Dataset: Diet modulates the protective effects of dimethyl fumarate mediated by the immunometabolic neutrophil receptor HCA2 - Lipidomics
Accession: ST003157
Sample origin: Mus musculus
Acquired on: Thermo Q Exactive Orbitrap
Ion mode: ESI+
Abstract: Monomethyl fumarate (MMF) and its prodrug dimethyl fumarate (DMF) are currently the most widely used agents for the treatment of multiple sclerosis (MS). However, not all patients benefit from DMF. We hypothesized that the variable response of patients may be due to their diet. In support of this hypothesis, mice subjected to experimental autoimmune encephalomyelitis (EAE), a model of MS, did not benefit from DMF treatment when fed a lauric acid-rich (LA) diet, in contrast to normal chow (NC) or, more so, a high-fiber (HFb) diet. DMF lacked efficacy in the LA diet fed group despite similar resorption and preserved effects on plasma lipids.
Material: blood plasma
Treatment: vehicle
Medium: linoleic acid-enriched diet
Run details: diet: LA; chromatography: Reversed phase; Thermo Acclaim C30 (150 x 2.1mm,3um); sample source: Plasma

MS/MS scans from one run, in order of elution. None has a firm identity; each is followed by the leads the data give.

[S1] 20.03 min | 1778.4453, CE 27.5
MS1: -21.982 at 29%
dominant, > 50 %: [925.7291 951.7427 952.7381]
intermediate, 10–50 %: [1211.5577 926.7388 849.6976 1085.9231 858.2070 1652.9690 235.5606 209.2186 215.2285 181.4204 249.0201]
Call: Ion formula probably C116H193O12+. This ion alone may not settle the call. Some main peaks are unassigned, so the spectrum may be mixed.

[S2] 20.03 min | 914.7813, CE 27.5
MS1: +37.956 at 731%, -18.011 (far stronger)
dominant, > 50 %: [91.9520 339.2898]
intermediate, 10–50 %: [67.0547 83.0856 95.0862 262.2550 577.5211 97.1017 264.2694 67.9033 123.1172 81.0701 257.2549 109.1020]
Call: Ion formula probably C57H104NO7+. A better scan would help confirm this.
Assigned peaks: 67.0547 C5H7+; 81.0701 C6H9+; 83.0856 C6H11+; 95.0862 C7H11+; 97.1017 C7H13+; 109.1020 C8H13+; 123.1172 C9H15+; 262.2550 C18H32N+; 264.2694 C18H34N+; 339.2898 C21H39O3+; 577.5211 C37H69O4+

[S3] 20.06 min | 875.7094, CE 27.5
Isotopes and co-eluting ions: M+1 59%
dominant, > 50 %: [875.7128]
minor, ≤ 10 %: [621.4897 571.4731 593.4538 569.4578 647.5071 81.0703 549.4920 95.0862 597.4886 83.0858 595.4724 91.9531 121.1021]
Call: Likely formula C55H96O6 ([M+Na]+, ion C55H96NaO6+). Class: Glycerolipids. A better scan would help confirm this.
Assigned peaks: 81.0703 C6H9+; 83.0858 C6H11+; 95.0862 C7H11+; 121.1021 C9H13+; 549.4920 C35H65O4+; 647.5071 C41H68NaO4+; 875.7128 C55H96NaO6+ precursor

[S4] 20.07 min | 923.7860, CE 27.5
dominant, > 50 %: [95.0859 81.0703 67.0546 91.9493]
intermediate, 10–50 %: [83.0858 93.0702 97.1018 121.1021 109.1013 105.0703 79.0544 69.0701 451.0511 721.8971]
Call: Ion formula probably C59H104NO6+.

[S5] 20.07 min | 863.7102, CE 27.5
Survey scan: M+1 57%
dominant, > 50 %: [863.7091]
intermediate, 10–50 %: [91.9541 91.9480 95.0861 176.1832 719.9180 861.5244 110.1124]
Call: Composition C54H96NaO6+; not identified further. A better scan would help confirm this.

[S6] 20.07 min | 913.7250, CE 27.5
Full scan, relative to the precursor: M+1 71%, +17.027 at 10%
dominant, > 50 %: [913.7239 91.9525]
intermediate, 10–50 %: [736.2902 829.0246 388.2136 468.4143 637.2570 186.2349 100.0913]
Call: Ion formula probably C58H98NaO6+. This ion alone may not settle the call. Some main peaks are unassigned, so the spectrum may be mixed.

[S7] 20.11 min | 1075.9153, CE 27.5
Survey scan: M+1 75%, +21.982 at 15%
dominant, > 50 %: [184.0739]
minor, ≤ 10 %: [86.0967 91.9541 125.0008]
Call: Tentatively CCCCCC=CCC=CCCCCCCCCCCCC(=O)NC(COP(=O)([O-])OCC[N+](C)(C)C)C(C=CCCCCCCCCCCCCC)OC(=O)CCCCCCCCCC=CCCCCCCCC or a related isomer (C65H123N2O7P, [M+H]+).
Assigned peaks: 86.0967 C5H12N+; 125.0008 C2H6O4P+; 184.0739 C5H15NO4P+

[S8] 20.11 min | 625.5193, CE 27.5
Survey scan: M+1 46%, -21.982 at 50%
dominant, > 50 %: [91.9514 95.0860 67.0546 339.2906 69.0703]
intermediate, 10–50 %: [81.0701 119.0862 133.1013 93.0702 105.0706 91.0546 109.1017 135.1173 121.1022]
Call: Composition C41H69O4+; not identified further.
Assigned peaks: 67.0546 C5H7+; 69.0703 C5H9+; 81.0701 C6H9+; 91.0546 C7H7+; 93.0702 C7H9+; 95.0860 C7H11+; 105.0706 C8H9+; 109.1017 C8H13+; 119.0862 C9H11+; 121.1022 C9H13+; 133.1013 C10H13+; 135.1173 C10H15+; 339.2906 C21H39O3+

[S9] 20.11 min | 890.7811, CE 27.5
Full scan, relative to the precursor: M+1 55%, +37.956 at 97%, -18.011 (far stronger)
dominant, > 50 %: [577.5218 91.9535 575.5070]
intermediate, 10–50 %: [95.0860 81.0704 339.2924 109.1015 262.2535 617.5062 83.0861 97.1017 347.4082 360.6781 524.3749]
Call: Ion formula probably C55H104NO7+. This spectrum alone may not be enough to confirm it.
Assigned peaks: 81.0704 C6H9+; 83.0861 C6H11+; 95.0860 C7H11+; 97.1017 C7H13+; 109.1015 C8H13+; 262.2535 C18H32N+; 339.2924 C21H39O3+; 575.5070 C37H67O4+; 577.5218 C37H69O4+

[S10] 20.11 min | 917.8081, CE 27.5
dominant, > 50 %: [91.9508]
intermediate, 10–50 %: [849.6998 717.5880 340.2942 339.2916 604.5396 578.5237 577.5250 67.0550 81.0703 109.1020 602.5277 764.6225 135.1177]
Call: Small ions: 135.1177 C10H15+, 109.1020 C8H13+, 81.0703 C6H9+, 67.0550 C5H7+. No confident formula. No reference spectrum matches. The spectrum may be mixed.

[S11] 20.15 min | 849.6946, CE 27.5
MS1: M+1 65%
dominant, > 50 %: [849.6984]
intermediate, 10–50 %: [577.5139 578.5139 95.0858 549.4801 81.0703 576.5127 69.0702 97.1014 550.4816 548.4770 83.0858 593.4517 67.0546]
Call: Likely formula C53H94O6 ([M+Na]+, ion C53H94NaO6+). A better scan would help confirm this.
Assigned peaks: 67.0546 C5H7+; 69.0702 C5H9+; 81.0703 C6H9+; 83.0858 C6H11+; 95.0858 C7H11+; 97.1014 C7H13+; 577.5139 C35H70NaO4+; 593.4517 C37H62NaO4+; 849.6984 C53H94NaO6+ precursor

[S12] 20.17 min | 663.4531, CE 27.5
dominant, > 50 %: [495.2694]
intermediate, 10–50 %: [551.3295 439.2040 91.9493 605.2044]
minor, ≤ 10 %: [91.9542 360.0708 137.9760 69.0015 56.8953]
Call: [M+H]+ of C42H63O4P; probably Tris(2,4-di-tert-butylphenyl)phosphate, CC(C)(C)c1ccc(OP(=O)(Oc2ccc(C(C)(C)C)cc2C(C)(C)C)Oc2ccc(C(C)(C)C)cc2C(C)(C)C)c(C(C)(C)C)c1 or a near isomer.
Assigned peaks: 439.2040 C26H32O4P+; 495.2694 C30H40O4P+; 551.3295 C34H48O4P+
Possible structures for C42H63O4P [M+H]+ (probability): Tris(2,4-di-tert-butylphenyl)phosphate, CC(C)(C)c1ccc(OP(=O)(Oc2ccc(C(C)(C)C)cc2C(C)(C)C)Oc2ccc(C(C)(C)C)cc2C(C)(C)C)c(C(C)(C)C)c1, p=0.37; tris(3,5-ditert-butylphenyl) phosphate, CC(C)(C)c1cc(OP(=O)(Oc2cc(C(C)(C)C)cc(C(C)(C)C)c2)Oc2cc(C(C)(C)C)cc(C(C)(C)C)c2)cc(C(C)(C)C)c1, p=0.04; not listed, p=0.59

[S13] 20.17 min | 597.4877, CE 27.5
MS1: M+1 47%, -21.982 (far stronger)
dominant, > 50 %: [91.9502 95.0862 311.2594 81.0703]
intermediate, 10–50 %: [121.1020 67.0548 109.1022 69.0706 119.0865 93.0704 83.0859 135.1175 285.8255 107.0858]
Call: Small ions: 135.1175 C10H15+, 121.1020 C9H13+, 119.0865 C9H11+, 109.1022 C8H13+, 107.0858 C8H11+, 95.0862 C7H11+, 93.0704 C7H9+, 83.0859 C6H11+, 81.0703 C6H9+, 69.0706 C5H9+, 67.0548 C5H7+. No confident formula. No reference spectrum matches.

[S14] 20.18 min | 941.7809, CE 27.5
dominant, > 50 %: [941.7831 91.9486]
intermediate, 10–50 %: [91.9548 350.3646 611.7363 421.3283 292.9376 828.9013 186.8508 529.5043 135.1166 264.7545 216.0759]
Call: Ion formula probably C57H106NaO8+. This ion alone may not settle the call.

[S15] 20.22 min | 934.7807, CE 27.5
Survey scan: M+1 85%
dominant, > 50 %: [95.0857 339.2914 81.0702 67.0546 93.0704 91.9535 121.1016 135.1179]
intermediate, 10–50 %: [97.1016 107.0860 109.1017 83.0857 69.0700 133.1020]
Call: Ion formula probably C60H104NO6+.
Assigned peaks: 67.0546 C5H7+; 69.0700 C5H9+; 81.0702 C6H9+; 83.0857 C6H11+; 93.0704 C7H9+; 95.0857 C7H11+; 97.1016 C7H13+; 107.0860 C8H11+; 109.1017 C8H13+; 121.1016 C9H13+; 133.1020 C10H13+; 135.1179 C10H15+; 339.2914 C21H39O3+
